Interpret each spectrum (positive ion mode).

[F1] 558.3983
341.3046 100 C21H41O3+
523.3629 40 C30H51O7+ loss of H2O + NH3
95.0853 26 C7H11+
109.1011 16 C8H13+
81.0699 13 C6H9+
97.1011 11 C7H13+
257.0997 9
83.0855 6 C6H11+
85.1010 6 C6H13+
103.0392 5 C4H7O3+
Annotation: Best ion formula, uncertain: C30H56NO8+. RT 7.3 min.

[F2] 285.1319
107.0488 100 C7H7O+
267.1220 79 C14H19O5+ loss of H2O
249.1845 61
267.1947 41
156.0109 35
95.0854 33 C7H11+
77.9689 30
109.1011 26 C8H13+
228.0364 26
83.0491 22 C5H7O+
97.0645 19 C6H9O+
241.1163 19
151.1118 18 C10H15O+
81.0698 17 C6H9+
Annotation: Likely formula C14H20O6 ([M+H]+, ion C14H21O6+). RT 4.3 min.
Chance of each structure for C14H20O6 [M+H]+: O=C(CCc1ccc(O)cc1)OCC(CO)(CO)CO (in silico): 0.13; none of these: 0.87

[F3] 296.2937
296.2937 100 C19H38NO+ (precursor)
114.0911 12 C6H12NO+
95.0852 11 C7H11+
97.1011 11 C7H13+
128.1065 10 C7H14NO+
83.0857 10 C6H11+
142.1225 10 C8H16NO+
100.0752 4 C5H10NO+
247.2413 4 C18H31+ loss of CH7NO
156.1376 4 C9H18NO+
226.2174 3
85.1014 3 C6H13+
90.9766 3
107.0851 3 C8H11+
Annotation: The ion is C19H38NO+. RT 6.5 min.

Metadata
Organism: Homo sapiens
Instrument: Q Exactive
Study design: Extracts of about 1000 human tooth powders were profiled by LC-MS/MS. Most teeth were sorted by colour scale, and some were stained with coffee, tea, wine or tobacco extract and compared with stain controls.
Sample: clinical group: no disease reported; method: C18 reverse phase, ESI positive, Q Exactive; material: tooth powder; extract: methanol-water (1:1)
Data set: phase2 1000 teeth
